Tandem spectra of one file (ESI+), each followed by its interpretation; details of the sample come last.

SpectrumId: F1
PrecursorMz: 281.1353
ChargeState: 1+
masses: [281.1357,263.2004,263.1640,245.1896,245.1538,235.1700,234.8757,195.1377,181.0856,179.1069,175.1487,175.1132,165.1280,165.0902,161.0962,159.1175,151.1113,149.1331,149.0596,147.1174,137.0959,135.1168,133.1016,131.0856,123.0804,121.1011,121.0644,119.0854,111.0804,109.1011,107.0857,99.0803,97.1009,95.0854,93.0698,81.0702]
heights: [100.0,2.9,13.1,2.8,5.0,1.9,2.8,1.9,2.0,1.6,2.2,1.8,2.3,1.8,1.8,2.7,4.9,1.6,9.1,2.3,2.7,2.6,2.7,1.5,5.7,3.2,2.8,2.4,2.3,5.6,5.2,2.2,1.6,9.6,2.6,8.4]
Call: Tentative composition C13H22NaO5+. The call may need more than this one scan. Estimated probability 0.50. Retention 9.6 min.
Peak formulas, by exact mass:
- 81.0702 = C6H9+
- 93.0698 = C7H9+
- 95.0854 = C7H11+
- 97.1009 = C7H13+
- 99.0803 = C6H11O+
- 107.0857 = C8H11+
- 109.1011 = C8H13+
- 111.0804 = C7H11O+
- 119.0854 = C9H11+
- 121.0644 = C8H9O+
- 121.1011 = C9H13+
- 123.0804 = C8H11O+
- 131.0856 = C10H11+
- 133.1016 = C10H13+
- 135.1168 = C10H15+
- 137.0959 = C9H13O+
- 147.1174 = C11H15+
- 149.0596 = C9H9O2+
- 149.1331 = C11H17+
- 151.1113 = C10H15O+
- 159.1175 = C12H15+
- 161.0962 = C11H13O+
- 165.0902 = C10H13O2+
- 165.1280 = C11H17O+
- 179.1069 = C11H15O2+
- 181.0856 = C10H13O3+
- 195.1377 = C12H19O2+ loss of CH3NaO3
- 281.1357 = C13H22NaO5+ precursor

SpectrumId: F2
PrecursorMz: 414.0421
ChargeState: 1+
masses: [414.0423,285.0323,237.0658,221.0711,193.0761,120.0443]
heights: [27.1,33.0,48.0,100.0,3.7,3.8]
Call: Tentatively N#Cc1cccc(C(=O)Nc2ccc(S(=O)(=O)Nc3ccc(Cl)nn3)cc2)c1 (C18H12ClN5O3S, [M+H]+). Estimated probability 0.65. Retention 9.6 min.
Ranked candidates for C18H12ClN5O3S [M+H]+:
- 65% N#Cc1cccc(C(=O)Nc2ccc(S(=O)(=O)Nc3ccc(Cl)nn3)cc2)c1
- 35% other
Peak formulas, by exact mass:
- 237.0658 = C14H9N2O2+
- 414.0423 = C18H13ClN5O3S+ precursor

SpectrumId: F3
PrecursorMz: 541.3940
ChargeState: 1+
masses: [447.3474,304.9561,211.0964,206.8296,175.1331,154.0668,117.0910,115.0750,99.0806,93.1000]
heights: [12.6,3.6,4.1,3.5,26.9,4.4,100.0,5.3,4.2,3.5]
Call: Tentatively PPG (9), CC(O)COC(C)COC(C)COC(C)COC(C)COC(C)COC(C)COC(C)COC(C)CO (C27H56O10, [M+H]+). Likely class: Organooxygen compounds. Estimated probability 0.65. Retention 9.4 min.
Ranked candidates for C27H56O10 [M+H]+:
- 65% PPG (9), CC(O)COC(C)COC(C)COC(C)COC(C)COC(C)COC(C)COC(C)COC(C)CO
- 35% other
Peak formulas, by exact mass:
- 99.0806 = C6H11O+
- 115.0750 = C6H11O2+
- 117.0910 = C6H13O2+
- 175.1331 = C9H19O3+
- 211.0964 = C11H15O4+
